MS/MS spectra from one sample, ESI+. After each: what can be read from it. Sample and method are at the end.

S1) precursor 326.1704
Large (above 40% of base peak):
326.170 [precursor], 280.165 [C14H22N3O3+ (loss of CH2O2)]
Medium (10-40%):
281.165
Small (below 10%):
262.153 [C14H20N3O2+ (loss of CH2O2 + H2O)], 110.071 [C5H8N3+], 265.153 [C14H21N2O3+ (loss of CH3NO2)], 181.084, 174.082, 136.085, 191.088, 236.177, 240.109, 319.158, 144.077, 171.091, 289.731, 103.041, 244.101
Which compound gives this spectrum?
Ion C15H24N3O5+, likely [M+H]+ of C15H23N3O5; structure open. Elutes at 2.4 min.
Ranked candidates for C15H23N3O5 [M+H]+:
O=C(O)CCCCCCCC(=O)NC(Cc1cnc[nH]1)C(=O)O (in silico) 20%
not listed 80%

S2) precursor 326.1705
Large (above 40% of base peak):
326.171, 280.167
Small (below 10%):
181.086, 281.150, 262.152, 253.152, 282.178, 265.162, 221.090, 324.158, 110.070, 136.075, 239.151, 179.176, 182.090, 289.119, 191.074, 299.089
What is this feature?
Tentative composition C15H24N3O5+. A better scan would help confirm this. Elutes at 2.5 min.

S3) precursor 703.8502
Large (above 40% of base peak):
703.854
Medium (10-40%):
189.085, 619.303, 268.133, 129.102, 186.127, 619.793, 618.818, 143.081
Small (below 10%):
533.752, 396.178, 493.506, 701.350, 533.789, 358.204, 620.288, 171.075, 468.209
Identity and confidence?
Small ions: 171.075 C7H11N2O3+, 129.102 C6H13N2O+. No formula scored well. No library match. Elutes at 2.5 min.

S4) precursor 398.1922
Large (above 40% of base peak):
398.192 [precursor]
Medium (10-40%):
352.185 [C20H27NNaO3+ (loss of CH2O2)]
Small (below 10%):
334.176 [C20H25NNaO2+ (loss of CH2O2 + H2O)], 316.165, 86.095 [C5H12N+], 335.176, 353.187, 395.708, 286.137, 180.117, 136.085, 319.166 [C20H24NaO2+ (loss of CH5NO3)], 327.202, 98.090, 329.109, 362.801, 249.116, 298.278
Best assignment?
Tentative composition C21H29NNaO5+. Elutes at 2.5 min.

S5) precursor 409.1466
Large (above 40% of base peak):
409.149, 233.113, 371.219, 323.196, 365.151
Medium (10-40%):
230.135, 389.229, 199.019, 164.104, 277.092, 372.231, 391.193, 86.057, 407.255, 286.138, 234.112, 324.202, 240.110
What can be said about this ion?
Neutral losses: C6H8O6 to 233.113. No formula scored well. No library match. Elutes at 2.6 min.

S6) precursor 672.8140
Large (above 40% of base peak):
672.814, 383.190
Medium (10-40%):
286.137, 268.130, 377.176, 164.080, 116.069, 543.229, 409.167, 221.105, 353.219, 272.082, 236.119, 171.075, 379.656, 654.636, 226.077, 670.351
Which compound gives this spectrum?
Small ions: 171.075 C7H11N2O3+. No formula scored well. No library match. Elutes at 2.6 min.

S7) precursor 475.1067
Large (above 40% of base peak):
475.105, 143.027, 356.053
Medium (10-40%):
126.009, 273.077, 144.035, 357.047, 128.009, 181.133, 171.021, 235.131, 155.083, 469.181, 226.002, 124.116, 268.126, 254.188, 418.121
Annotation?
No formula scored well. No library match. Elutes at 2.6 min.

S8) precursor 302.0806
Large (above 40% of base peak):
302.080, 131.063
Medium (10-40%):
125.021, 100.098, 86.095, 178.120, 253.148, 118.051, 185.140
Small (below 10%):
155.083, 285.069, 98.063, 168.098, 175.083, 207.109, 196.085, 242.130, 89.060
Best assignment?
The ion is C11H16N3O5S+. A better scan would help confirm this. Elutes at 2.6 min.

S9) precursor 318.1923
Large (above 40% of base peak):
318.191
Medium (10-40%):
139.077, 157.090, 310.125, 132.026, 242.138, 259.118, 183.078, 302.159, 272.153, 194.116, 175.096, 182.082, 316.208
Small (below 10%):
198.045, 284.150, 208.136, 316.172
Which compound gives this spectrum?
Tentative composition C15H28NO6+. A better scan would help confirm this. Elutes at 2.6 min.

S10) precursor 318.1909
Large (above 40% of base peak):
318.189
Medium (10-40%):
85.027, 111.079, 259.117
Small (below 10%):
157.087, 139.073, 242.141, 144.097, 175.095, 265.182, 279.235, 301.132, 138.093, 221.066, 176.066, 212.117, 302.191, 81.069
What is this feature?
Tentative composition C15H28NO6+. Elutes at 2.6 min.

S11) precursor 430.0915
Large (above 40% of base peak):
254.059 [C10H12N3O3S+], 156.012
Medium (10-40%):
116.070 [C5H10NO2+], 173.091 [C7H13N2O3+], 99.053, 86.099, 368.213, 375.699, 255.061
Small (below 10%):
244.127, 140.019 [C2H6NO6+], 296.066 [C15H10N3O4+], 231.999, 340.206, 160.083, 422.243, 183.146, 183.080 [C13H11O+]
What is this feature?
[M+H]+ of C16H19N3O9S; best candidate, uncertain: Cc1cc(N(C2OC(C(=O)O)C(O)C(O)C2O)S(=O)(=O)c2ccc(N)cc2)no1. A better scan would help confirm this. Elutes at 2.6 min.
Ranked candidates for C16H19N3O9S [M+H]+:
Cc1cc(N(C2OC(C(=O)O)C(O)C(O)C2O)S(=O)(=O)c2ccc(N)cc2)no1 59%
Cc1cc(N(C(=O)C2OC(O)C(O)C(O)C2O)S(=O)(=O)c2ccc(N)cc2)no1 3%
not listed 38%

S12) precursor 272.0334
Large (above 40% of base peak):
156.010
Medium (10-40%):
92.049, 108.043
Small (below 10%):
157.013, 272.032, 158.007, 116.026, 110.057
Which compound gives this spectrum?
[M+H]+ of C9H10N4O2S2; best candidate, uncertain: sulfamethizole, Cc1nnc(NS(=O)(=O)c2ccc(N)cc2)s1. What was isolated is the M+1 isotope of that ion. Elutes at 2.7 min.

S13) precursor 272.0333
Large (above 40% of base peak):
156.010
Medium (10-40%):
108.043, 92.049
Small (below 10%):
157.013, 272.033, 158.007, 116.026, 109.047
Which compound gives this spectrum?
[M+H]+ of C9H10N4O2S2; best candidate, uncertain: sulfamethizole, Cc1nnc(NS(=O)(=O)c2ccc(N)cc2)s1. What was isolated is the M+1 isotope of that ion. Elutes at 2.7 min.

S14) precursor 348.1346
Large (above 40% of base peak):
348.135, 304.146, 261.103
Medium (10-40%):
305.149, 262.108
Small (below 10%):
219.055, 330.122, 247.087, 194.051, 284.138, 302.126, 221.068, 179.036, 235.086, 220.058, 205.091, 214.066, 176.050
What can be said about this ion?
The ion is C17H19FN3O4+. Elutes at 2.7 min.

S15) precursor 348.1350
Large (above 40% of base peak):
348.135 [precursor], 261.103 [C14H14FN2O2+ (loss of C3H5NO2)], 304.145 [C16H19FN3O2+ (loss of CO2)]
Medium (10-40%):
262.104, 221.071 [C11H10FN2O2+]
Small (below 10%):
305.147, 247.085, 179.037, 205.039 [C10H6FN2O2+], 284.141, 205.079, 310.113, 220.062, 193.036, 188.051, 215.068, 303.137, 235.087
Annotation?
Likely Ofloxacin impurity e, CC1COc2c(N3CCNCC3)c(F)cc3c(=O)c(C(=O)O)cn1c23 (C17H18FN3O4, [M+H]+). Elutes at 2.7 min.
Ranked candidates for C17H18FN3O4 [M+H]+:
Ofloxacin impurity e, CC1COc2c(N3CCNCC3)c(F)cc3c(=O)c(C(=O)O)cn1c23 75%
not listed 25%

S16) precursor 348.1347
Large (above 40% of base peak):
348.134 [precursor], 304.144 [C16H19FN3O2+ (loss of CO2)], 261.102
Small (below 10%):
305.151, 284.138, 219.055 [C11H8FN2O2+], 221.072 [C11H10FN2O2+], 262.106, 205.040 [C10H6FN2O2+], 233.072 [C12H10FN2O2+], 179.035, 242.093, 330.119, 205.074 [C14H9N2+], 247.088, 302.123, 234.080, 194.047
What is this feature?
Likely Ofloxacin impurity e, CC1COc2c(N3CCNCC3)c(F)cc3c(=O)c(C(=O)O)cn1c23 (C17H18FN3O4, [M+H]+). Elutes at 2.8 min.
Ranked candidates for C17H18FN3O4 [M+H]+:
Ofloxacin impurity e, CC1COc2c(N3CCNCC3)c(F)cc3c(=O)c(C(=O)O)cn1c23 75%
not listed 25%

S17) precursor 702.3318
Large (above 40% of base peak):
702.329 [precursor]
Medium (10-40%):
458.180 [C13H28N7O11+], 571.268, 286.137 [C12H20N3O5+], 258.146
Small (below 10%):
132.064, 543.279, 241.122, 430.200, 544.288 [C19H42N7O11+], 171.108, 145.063 [C10H9O+], 242.122 [C8H20NO7+], 572.268, 417.206, 440.178 [C20H28N2O9+•], 459.200, 173.058 [C9H7N3O+•]
Which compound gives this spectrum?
Ion C29H48N7O13+, likely [M+H]+ of C29H47N7O13; structure open. Elutes at 2.8 min.

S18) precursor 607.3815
Large (above 40% of base peak):
607.380 [precursor], 213.122 [C10H17N2O3+], 296.196 [C15H26N3O3+], 197.127 [C10H17N2O2+]
Medium (10-40%):
395.266 [C25H35N2O2+], 169.134
Small (below 10%):
396.265, 214.127, 116.069 [C5H10NO2+], 198.130, 492.316 [C25H42N5O5+], 367.276, 297.201, 312.193, 199.147, 313.201, 393.236, 394.256
What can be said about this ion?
Tentatively CC(C)C(NC(=O)C1CCCN1)C(=O)NC(C(=O)NC(C(=O)N1CCCC1C(=O)N1CCCC1C(=O)O)C(C)C)C(C)C or a related isomer (C30H50N6O7, [M+H]+). Class: Polypeptides. Elutes at 2.9 min.
Ranked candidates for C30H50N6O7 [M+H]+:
CC(C)C(NC(=O)C1CCCN1)C(=O)NC(C(=O)NC(C(=O)N1CCCC1C(=O)N1CCCC1C(=O)O)C(C)C)C(C)C 63%
CC(C)C(N)C(=O)N1CCCC1C(=O)NC(C(=O)NC(C(=O)N1CCCC1C(=O)N1CCCC1C(=O)O)C(C)C)C(C)C (in silico) 4%
not listed 33%

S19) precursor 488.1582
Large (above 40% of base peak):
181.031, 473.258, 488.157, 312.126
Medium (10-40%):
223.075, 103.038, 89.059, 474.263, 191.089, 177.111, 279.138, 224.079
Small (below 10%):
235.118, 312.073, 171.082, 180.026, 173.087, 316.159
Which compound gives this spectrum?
Neutral losses: C6H8O6 to 312.126. Small ions: 103.038 C4H7O3+, 89.059 C4H9O2+. No formula scored well. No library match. Elutes at 2.9 min.

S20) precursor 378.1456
Large (above 40% of base peak):
378.146 [precursor], 361.145
Medium (10-40%):
247.086, 317.153 [C17H20FN3O2+•], 232.075, 254.102 [C12H16NO5+], 246.081, 334.163, 318.157
Small (below 10%):
255.110 [C12H17NO5+•], 239.081, 362.139, 231.057, 203.063, 316.145 [C17H19FN3O2+ (loss of CH2O3)], 274.110 [C15H15FN2O2+•], 245.069 [C16H9N2O+], 248.088
Annotation?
Tentative composition C18H21FN3O5+. Class: Quinolines and derivatives. Elutes at 2.9 min.

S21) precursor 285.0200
Large (above 40% of base peak):
156.010 [C6H6NO2S+], 285.019 [precursor]
Medium (10-40%):
108.044 [C6H6NO+], 92.049 [C6H6N+]
Small (below 10%):
130.014, 158.004, 157.013, 120.056, 168.157, 132.010, 93.056, 219.040, 238.135, 85.098, 283.173, 82.067, 153.096, 265.151
Annotation?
Likely Sulfachloropyridazine, Nc1ccc(S(=O)(=O)Nc2ccc(Cl)nn2)cc1 (C10H9ClN4O2S, [M+H]+). Elutes at 3.0 min.
Ranked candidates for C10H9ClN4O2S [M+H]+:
Sulfachloropyridazine, Nc1ccc(S(=O)(=O)Nc2ccc(Cl)nn2)cc1 89%
Sulfaclozine, Nc1ccc(S(=O)(=O)Nc2cncc(Cl)n2)cc1 4%
not listed 7%

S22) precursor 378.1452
Large (above 40% of base peak):
378.145 [precursor]
Medium (10-40%):
317.153 [C17H20FN3O2+•], 361.144, 247.087 [C13H12FN2O2+]
Small (below 10%):
316.146, 254.105, 246.083, 232.076, 255.111 [C15H15N2O2+], 297.145 [C17H19N3O2+•], 318.155, 360.136, 332.139 [C17H19FN3O3+ (loss of CH2O2)], 302.138, 362.145, 274.112, 260.095 [C14H13FN2O2+•], 159.078
Best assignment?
Likely Levofloxacin N-oxide, CC1COc2c(N3CC[N+](C)([O-])CC3)c(F)cc3c(=O)c(C(=O)O)cn1c23 (C18H20FN3O5, [M+H]+). Elutes at 3.0 min.
Ranked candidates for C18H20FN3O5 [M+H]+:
Levofloxacin N-oxide, CC1COc2c(N3CC[N+](C)([O-])CC3)c(F)cc3c(=O)c(C(=O)O)cn1c23 72%
CC1COc2c(N3CCN(C)CC3)c(F)cc3c2[N+]1([O-])C=C(C(=O)O)C3=O 5%
not listed 23%

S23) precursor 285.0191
Large (above 40% of base peak):
156.010 [C6H6NO2S+], 285.021 [precursor]
Medium (10-40%):
108.044 [C6H6NO+], 92.050 [C6H6N+]
Small (below 10%):
109.043, 157.013, 131.023, 132.013, 130.014, 147.124, 202.106, 245.040, 134.097, 89.060, 121.098, 120.057, 157.086, 198.027
Identity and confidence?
Likely Sulfachloropyridazine, Nc1ccc(S(=O)(=O)Nc2ccc(Cl)nn2)cc1 (C10H9ClN4O2S, [M+H]+). Class: Benzene and substituted derivatives. Elutes at 3.0 min.
Ranked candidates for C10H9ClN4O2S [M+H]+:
Sulfachloropyridazine, Nc1ccc(S(=O)(=O)Nc2ccc(Cl)nn2)cc1 89%
Sulfaclozine, Nc1ccc(S(=O)(=O)Nc2cncc(Cl)n2)cc1 4%
not listed 7%

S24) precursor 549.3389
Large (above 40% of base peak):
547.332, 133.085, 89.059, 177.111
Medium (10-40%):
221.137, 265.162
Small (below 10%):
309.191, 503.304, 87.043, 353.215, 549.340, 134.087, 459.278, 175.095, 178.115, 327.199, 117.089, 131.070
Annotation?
Small ions: 89.059 C4H9O2+, 87.043 C4H7O2+. No formula scored well. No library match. Elutes at 3.0 min.

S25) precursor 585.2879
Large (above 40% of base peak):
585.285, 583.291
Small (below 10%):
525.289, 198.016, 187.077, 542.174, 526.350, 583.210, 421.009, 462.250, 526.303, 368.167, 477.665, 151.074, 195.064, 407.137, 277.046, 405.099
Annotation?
Tentative composition C24H50KO13+. A better scan would help confirm this. Elutes at 3.0 min.

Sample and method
Species: Homo sapiens
MS platform: maXis
Preparation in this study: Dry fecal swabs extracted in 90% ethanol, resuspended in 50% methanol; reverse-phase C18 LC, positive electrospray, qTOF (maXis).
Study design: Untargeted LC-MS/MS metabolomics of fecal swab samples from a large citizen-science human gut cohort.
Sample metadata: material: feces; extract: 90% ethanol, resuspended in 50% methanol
Project: AmericanGut3K dataset
